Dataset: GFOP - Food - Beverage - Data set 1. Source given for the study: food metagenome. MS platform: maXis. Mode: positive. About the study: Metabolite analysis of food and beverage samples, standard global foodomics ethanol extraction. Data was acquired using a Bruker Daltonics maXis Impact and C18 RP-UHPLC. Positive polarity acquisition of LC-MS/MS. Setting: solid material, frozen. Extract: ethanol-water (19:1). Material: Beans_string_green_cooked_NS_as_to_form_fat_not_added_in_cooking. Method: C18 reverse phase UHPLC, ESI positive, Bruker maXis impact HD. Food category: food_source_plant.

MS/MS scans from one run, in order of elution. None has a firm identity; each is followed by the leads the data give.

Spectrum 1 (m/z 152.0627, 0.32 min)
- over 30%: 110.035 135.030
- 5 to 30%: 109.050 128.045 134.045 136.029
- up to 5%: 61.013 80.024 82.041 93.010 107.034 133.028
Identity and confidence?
No confident match or formula.

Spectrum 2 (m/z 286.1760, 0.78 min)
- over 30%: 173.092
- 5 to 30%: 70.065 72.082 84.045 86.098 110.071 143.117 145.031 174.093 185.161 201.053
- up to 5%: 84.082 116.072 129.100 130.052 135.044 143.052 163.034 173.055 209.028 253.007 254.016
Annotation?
Ion C13H24N3O4+, likely [M+H]+ of C13H23N3O4; structure open. This scan alone may not settle the call.
Candidates for C13H23N3O4 [M+H]+, with the chance of each: Leu-Pro-Gly, CC(C)CC(N)C(=O)N1CCCC1C(=O)NCC(=O)O 0.25; Ile-Pro-Gly, CCC(C)C(N)C(=O)N1CCCC1C(=O)NCC(=O)O 0.08; CC(C)CC(N)C(=O)NCC(=O)N1CCCC1C(=O)O 0.03; not listed 0.64
Peak formulas, by exact mass: m/z 173.092 C7H13N2O3+; m/z 110.071 C5H8N3+; m/z 84.045 C4H6NO+; m/z 72.082 C4H10N+; m/z 70.065 C4H8N+

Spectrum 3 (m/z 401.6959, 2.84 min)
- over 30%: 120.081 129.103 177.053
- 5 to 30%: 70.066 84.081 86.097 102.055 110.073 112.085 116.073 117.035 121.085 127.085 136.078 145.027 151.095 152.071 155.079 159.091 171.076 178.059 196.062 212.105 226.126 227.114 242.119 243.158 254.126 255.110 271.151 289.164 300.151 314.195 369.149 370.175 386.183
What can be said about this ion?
Low-mass fragments fit 120.081 C8H10N+, 102.055 C4H8NO2+, 84.081 C5H10N+. Commonly read as 120.081 (phenylalanine immonium), though other structures fit.
